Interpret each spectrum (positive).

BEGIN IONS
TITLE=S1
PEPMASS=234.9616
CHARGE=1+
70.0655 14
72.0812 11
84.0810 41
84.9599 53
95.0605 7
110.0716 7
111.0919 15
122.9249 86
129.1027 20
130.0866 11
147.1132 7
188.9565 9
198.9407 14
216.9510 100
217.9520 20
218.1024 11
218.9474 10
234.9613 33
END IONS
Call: Mass differences fit H2O to 216.9510, 2 H2O to 198.9407. Elutes at 0.2 min.

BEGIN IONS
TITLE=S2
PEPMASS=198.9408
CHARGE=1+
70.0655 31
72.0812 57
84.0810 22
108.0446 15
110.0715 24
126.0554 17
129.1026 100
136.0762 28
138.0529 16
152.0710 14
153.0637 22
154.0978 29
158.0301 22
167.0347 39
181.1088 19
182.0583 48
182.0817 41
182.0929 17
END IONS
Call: No confident match or formula. Elutes at 0.3 min.

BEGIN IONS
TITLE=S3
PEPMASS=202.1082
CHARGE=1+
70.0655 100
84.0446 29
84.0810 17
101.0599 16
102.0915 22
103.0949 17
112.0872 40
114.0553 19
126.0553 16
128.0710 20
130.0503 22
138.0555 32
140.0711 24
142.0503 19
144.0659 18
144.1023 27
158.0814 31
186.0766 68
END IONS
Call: Tentative composition C9H16NO4+. Elutes at 0.3 min.
Peaks: 186.0766 C8H12NO4+ loss of CH4; 158.0814 C7H12NO3+ loss of C2H4O; 144.1023 C7H14NO2+ loss of C2H2O2; 144.0659 C6H10NO3+ loss of C3H6O; 142.0503 C6H8NO3+ loss of C3H8O; 140.0711 C7H10NO2+ loss of C2H6O2; 138.0555 C7H8NO2+ loss of C2H8O2; 130.0503 C5H8NO3+ loss of C4H8O; 128.0710 C6H10NO2+ loss of C3H6O2; 126.0553 C6H8NO2+ loss of C3H8O2; 114.0553 C5H8NO2+ loss of C4H8O2; 102.0915 C5H12NO+ loss of C4H4O3; 101.0599 C5H9O2+ loss of C4H7NO2; 84.0810 C5H10N+ loss of C4H6O4; 84.0446 C4H6NO+ loss of C5H10O3; 70.0655 C4H8N+ loss of C5H8O4

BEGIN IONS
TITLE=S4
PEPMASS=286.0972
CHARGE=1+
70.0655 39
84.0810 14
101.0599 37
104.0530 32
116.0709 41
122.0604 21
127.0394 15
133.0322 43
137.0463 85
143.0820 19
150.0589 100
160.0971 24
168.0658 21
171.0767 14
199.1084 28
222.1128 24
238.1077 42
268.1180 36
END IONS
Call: Tentative formulas, best first: C10H16N5O3S+ 0.45. Low-mass fragments fit 171.0767 C7H11N2O3+, 168.0658 C8H10NO3+, 160.0971 C7H14NO3+, 143.0820 C6H11N2O2+, 137.0463 C5H5N4O+, 127.0394 C6H7O3+, 122.0604 C7H8NO+, 116.0709 C5H10NO2+, 101.0599 C5H9O2+, 84.0810 C5H10N+, 70.0655 C4H8N+. Elutes at 0.3 min.

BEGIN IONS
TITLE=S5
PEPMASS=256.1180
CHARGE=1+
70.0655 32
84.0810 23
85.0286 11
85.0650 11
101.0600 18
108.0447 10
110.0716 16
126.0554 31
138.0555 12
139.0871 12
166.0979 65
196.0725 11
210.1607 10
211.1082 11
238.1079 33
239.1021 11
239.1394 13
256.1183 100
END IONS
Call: The ion is C12H18NO5+. Another ion of the same compound would help confirm this. Elutes at 0.4 min.
Peaks: 256.1183 C12H18NO5+ precursor; 238.1079 C12H16NO4+ loss of H2O; 138.0555 C7H8NO2+ loss of C5H10O3; 126.0554 C6H8NO2+ loss of C6H10O3; 108.0447 C6H6NO+ loss of C6H12O4; 101.0600 C5H9O2+ loss of C7H9NO3; 85.0650 C5H9O+ loss of C7H9NO4; 85.0286 C4H5O2+ loss of C8H13NO3; 84.0810 C5H10N+ loss of C7H8O5; 70.0655 C4H8N+ loss of C8H10O5

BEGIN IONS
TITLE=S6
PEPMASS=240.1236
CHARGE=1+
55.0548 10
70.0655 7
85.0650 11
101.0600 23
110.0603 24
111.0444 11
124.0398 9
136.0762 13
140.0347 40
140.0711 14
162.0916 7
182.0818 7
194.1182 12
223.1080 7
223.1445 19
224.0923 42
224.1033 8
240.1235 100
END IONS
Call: Likely formula C12H17NO4 ([M+H]+, ion C12H18NO4+). Elutes at 0.4 min.
Peaks: 240.1235 C12H18NO4+ precursor; 224.0923 C11H14NO4+ loss of CH4; 194.1182 C11H16NO2+ loss of CH2O2; 182.0818 C9H12NO3+ loss of C3H6O; 162.0916 C10H12NO+ loss of C2H6O3; 140.0711 C7H10NO2+ loss of C5H8O2; 140.0347 C6H6NO3+ loss of C6H12O; 136.0762 C8H10NO+ loss of C4H8O3; 124.0398 C6H6NO2+ loss of C6H12O2; 111.0444 C6H7O2+ loss of C6H11NO2; 110.0603 C6H8NO+ loss of C6H10O3; 101.0600 C5H9O2+ loss of C7H9NO2; 85.0650 C5H9O+ loss of C7H9NO3; 70.0655 C4H8N+ loss of C8H10O4; 55.0548 C4H7+ loss of C8H11NO4

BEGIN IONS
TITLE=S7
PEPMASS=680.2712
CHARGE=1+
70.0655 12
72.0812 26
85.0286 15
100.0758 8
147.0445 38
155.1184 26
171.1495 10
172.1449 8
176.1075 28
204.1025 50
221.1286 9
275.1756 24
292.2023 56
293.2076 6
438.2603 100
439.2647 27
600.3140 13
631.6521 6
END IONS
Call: Mass differences fit SO3 to 600.3140. Low-mass fragments fit 172.1449 C8H18N3O+, 171.1495 C9H19N2O+, 155.1184 C8H15N2O+, 100.0758 C5H10NO+, 85.0286 C4H5O2+, 72.0812 C4H10N+, 70.0655 C4H8N+. Elutes at 0.5 min.

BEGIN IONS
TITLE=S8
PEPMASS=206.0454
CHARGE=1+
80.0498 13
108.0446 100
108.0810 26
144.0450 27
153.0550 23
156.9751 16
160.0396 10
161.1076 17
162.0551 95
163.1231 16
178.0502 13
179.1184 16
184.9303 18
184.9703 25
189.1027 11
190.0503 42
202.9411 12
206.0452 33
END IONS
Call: Likely formula C10H7NO4 ([M+H]+, ion C10H8NO4+). Elutes at 0.7 min.
Peaks: 206.0452 C10H8NO4+ precursor; 178.0502 C9H8NO3+ loss of CO; 162.0551 C9H8NO2+ loss of CO2; 160.0396 C9H6NO2+ loss of CH2O2; 144.0450 C9H6NO+ loss of CH2O3; 108.0446 C6H6NO+ loss of C4H2O3

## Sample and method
Species: Homo sapiens
Acquired on: Q Exactive
Study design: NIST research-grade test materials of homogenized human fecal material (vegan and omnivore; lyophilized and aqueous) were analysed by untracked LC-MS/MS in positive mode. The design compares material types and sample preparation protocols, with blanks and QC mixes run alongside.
Treatment: vegan diet
Method: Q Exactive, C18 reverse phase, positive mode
Material form: aqueous
Extract: methanol-water (1:1)
Material: feces
Data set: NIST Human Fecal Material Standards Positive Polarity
